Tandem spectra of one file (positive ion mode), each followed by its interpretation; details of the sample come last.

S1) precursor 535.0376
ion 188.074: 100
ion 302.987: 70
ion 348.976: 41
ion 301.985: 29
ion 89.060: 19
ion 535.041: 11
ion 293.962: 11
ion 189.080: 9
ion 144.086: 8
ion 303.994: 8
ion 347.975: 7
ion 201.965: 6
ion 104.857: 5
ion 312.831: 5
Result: Fragments with one fitting formula: 89.060 C4H9O2+. Commonly read as 89.060 (polyethylene glycol unit), though other structures fit. Tentative formulas, best first: C14H21N2O16P2+, score 0.14. It comes off at 3.3 min.

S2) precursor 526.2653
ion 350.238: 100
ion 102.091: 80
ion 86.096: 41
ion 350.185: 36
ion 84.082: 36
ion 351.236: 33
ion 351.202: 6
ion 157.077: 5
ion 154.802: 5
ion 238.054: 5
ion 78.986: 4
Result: Fragments with one fitting formula: 86.096 C5H12N+, 84.082 C5H10N+. Commonly read as 86.096 (leucine or isoleucine immonium), 84.082 (lysine or pipecolate immonium), though other structures fit. It comes off at 3.3 min.

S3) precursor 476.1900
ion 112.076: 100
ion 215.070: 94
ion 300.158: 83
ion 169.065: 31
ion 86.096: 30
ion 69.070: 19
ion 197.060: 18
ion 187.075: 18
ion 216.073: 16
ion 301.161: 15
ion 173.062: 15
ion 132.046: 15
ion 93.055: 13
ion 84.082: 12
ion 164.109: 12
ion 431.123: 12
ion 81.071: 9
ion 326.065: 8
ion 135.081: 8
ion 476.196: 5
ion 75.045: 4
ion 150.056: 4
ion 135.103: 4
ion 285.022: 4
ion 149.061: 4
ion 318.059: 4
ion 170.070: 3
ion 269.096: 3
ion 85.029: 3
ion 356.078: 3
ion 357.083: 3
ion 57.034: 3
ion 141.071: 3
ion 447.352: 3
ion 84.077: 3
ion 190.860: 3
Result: Likely metal adduct ion. Confidence 0.50. It comes off at 3.3 min.

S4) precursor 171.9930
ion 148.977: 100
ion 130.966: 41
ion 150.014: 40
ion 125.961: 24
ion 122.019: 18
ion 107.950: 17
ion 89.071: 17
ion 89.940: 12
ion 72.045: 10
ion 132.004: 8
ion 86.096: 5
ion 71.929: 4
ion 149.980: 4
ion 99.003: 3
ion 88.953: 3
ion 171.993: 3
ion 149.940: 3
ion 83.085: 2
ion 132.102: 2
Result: Likely inorganic or metal-containing ion. Confidence 0.80. It comes off at 3.3 min.

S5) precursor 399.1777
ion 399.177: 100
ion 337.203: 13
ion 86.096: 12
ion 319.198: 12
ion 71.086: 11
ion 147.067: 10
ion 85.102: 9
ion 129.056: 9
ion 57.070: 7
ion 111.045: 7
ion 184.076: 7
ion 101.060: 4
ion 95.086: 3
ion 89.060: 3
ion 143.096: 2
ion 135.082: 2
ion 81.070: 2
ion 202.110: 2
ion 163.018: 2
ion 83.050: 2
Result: Fragments with one fitting formula: 101.060 C5H9O2+, 95.086 C7H11+, 89.060 C4H9O2+, 86.096 C5H12N+, 85.102 C6H13+, 83.050 C5H7O+, 81.070 C6H9+, 71.086 C5H11+, 57.070 C4H9+. Commonly read as 89.060 (polyethylene glycol unit), though other structures fit. It comes off at 3.3 min.

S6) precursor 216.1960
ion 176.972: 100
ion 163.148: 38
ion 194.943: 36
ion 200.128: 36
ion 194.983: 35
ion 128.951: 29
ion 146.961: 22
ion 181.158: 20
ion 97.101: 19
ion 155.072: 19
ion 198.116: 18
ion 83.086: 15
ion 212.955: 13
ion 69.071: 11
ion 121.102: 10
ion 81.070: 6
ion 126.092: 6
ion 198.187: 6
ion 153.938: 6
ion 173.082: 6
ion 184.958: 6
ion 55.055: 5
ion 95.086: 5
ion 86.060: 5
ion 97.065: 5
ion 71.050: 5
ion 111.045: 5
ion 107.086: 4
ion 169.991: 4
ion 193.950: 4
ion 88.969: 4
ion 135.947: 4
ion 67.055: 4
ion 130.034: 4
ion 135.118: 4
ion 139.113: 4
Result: Ion formula C12H26NO2+; adduct and structure open. Some main peaks are unassigned, so the spectrum may be mixed. It comes off at 3.4 min.

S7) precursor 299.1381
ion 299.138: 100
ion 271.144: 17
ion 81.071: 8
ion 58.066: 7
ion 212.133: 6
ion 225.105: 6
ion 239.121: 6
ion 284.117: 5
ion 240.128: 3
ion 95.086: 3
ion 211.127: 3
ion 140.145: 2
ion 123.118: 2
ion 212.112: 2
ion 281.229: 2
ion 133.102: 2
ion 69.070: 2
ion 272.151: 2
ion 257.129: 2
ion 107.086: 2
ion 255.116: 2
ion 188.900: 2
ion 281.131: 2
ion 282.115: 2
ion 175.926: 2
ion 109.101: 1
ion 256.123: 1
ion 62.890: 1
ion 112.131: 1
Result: Tentative composition C17H19N2O3+. A better scan would help confirm this. Confidence 0.73. It comes off at 3.4 min.
Peak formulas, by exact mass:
58.066 C3H8N+
69.070 C5H9+
81.071 C6H9+
95.086 C7H11+
107.086 C8H11+
109.101 C8H13+
123.118 C9H15+
257.129 C15H17N2O2+
271.144 C16H19N2O2+
284.117 C16H16N2O3+•
299.138 precursor

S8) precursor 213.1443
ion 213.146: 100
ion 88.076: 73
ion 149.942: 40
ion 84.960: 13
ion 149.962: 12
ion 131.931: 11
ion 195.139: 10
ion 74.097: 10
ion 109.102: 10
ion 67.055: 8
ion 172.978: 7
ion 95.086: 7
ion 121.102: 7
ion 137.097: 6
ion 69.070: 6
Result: Tentative composition C10H22NaO3+. Another ion of the same compound would help confirm this. Some main peaks are unassigned, so the spectrum may be mixed. It comes off at 3.4 min.

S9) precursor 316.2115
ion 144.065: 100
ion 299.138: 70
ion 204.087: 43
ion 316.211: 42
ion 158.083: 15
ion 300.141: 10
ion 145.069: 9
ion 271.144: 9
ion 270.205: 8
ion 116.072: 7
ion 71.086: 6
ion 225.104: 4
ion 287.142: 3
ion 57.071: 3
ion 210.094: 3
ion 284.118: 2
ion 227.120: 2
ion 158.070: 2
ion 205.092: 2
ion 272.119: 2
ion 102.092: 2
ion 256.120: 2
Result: Ion formula C16H30NO5+; adduct and structure open. A better scan would help confirm this. Confidence 0.98. It comes off at 3.4 min.
Peak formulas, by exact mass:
71.086 C5H11+
204.087 C8H14NO5+
270.205 C15H28NO3+
316.211 precursor

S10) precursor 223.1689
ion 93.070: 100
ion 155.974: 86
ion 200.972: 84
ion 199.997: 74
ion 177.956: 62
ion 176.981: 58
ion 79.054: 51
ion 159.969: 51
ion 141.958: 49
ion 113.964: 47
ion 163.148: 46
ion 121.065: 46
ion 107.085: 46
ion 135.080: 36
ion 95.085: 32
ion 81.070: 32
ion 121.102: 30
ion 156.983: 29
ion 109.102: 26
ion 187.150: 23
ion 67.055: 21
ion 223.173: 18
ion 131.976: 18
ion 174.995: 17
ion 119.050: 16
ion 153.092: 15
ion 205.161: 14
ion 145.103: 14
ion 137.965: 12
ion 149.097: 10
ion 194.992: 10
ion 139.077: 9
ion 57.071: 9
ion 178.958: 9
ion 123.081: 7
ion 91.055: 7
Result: Ion formula C14H23O2+; adduct and structure open. Some main peaks are unassigned, so the spectrum may be mixed. It comes off at 3.4 min.

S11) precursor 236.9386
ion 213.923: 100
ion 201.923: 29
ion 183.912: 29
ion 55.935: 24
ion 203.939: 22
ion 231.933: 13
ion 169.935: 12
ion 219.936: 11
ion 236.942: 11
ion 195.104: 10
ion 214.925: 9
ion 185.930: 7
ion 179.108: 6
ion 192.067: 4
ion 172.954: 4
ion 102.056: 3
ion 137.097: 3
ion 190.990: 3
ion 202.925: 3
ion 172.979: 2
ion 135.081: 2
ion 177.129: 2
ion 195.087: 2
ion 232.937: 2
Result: Likely inorganic or metal-containing ion. Confidence 0.80. It comes off at 3.4 min.

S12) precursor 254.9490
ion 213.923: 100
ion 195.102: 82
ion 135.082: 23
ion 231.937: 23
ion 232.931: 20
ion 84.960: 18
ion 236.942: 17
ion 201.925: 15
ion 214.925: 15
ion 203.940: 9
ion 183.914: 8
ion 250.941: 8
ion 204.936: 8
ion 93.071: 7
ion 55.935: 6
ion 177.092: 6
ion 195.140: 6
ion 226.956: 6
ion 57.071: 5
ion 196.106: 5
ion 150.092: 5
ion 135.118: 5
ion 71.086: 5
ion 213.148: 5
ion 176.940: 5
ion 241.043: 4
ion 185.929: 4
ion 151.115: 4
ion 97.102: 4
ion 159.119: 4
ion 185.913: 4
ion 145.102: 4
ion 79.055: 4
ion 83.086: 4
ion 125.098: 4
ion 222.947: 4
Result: Reads as iron adduct ion (FeC4H9NO6S+). Confidence 0.78. It comes off at 3.4 min.

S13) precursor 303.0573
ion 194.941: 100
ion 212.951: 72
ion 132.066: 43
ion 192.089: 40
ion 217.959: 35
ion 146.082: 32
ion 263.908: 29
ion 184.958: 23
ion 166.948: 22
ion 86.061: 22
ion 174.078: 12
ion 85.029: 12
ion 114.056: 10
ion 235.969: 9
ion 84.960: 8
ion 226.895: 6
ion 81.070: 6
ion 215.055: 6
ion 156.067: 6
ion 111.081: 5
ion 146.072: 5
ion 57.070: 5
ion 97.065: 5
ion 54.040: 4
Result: Likely inorganic or metal-containing ion. A better scan would help confirm this. Confidence 0.78. It comes off at 3.4 min.

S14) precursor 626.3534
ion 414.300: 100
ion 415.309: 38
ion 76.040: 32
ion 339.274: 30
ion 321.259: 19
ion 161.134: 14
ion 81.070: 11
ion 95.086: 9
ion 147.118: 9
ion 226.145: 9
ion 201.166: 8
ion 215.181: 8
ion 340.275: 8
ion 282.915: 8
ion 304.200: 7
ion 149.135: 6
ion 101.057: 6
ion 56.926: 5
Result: Tentatively Glycochenodeoxycholic acid 3-glucuronide, CC(CCC(=O)NCC(=O)O)C1CCC2C3C(O)CC4CC(OC5OC(C(=O)O)C(O)C(O)C5O)CCC4(C)C3CCC12C or a related isomer (C32H51NO11, [M+H]+). Likely class: Steroids and steroid derivatives. Confidence 0.51. It comes off at 3.4 min.
Peak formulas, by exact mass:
76.040 C2H6NO2+
81.070 C6H9+
95.086 C7H11+
226.145 C12H20NO3+
321.259 C24H33+
414.300 C26H40NO3+
415.309 C26H41NO3+•
Candidates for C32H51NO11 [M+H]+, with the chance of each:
0.18 Glycochenodeoxycholic acid 3-glucuronide, CC(CCC(=O)NCC(=O)O)C1CCC2C3C(O)CC4CC(OC5OC(C(=O)O)C(O)C(O)C5O)CCC4(C)C3CCC12C
0.04 CC(CCC(=O)NCC(=O)O)C1CCC2C3CCC4CC(OC5OC(C(=O)O)C(O)C(O)C5O)CCC4(C)C3CC(O)C12C (in silico)
0.78 other

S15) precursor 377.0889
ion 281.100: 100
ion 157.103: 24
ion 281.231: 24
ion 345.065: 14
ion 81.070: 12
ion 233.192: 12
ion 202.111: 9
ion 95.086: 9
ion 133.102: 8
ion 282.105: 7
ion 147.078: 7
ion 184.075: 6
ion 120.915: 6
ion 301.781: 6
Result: Ion C14H18N4NaO5S+, likely [M+Na]+ of C14H18N4O5S; structure open. Another ion of the same compound would help confirm this. Confidence 0.90. It comes off at 3.4 min.
Peak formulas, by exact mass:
81.070 C6H9+
95.086 C7H11+
147.078 C8H12NaO+
281.100 C13H14N4NaO2+
345.065 C13H14N4NaO4S+

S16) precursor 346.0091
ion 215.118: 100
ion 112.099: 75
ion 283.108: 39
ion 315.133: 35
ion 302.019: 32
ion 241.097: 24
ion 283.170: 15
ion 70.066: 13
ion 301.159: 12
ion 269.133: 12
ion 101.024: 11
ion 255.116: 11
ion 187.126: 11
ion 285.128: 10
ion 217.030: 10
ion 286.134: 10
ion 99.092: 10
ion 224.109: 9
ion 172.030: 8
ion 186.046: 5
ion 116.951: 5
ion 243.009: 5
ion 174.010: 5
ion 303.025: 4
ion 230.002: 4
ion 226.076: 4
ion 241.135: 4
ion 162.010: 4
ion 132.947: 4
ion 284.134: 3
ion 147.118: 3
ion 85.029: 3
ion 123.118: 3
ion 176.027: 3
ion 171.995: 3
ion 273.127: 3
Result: Mass differences fit CO2 to 302.019. Fragments with one fitting formula: 101.024 C4H5O3+, 99.092 C5H11N2+, 70.066 C4H8N+. It comes off at 3.4 min.

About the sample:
Organism: Homo sapiens
Instrument: Q Exactive
Preparation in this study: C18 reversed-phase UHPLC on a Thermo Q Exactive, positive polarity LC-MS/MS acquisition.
Material: blood plasma
Method: C18 RP-UHPLC, positive mode, Q Exactive
Study: ONR HumanStudy
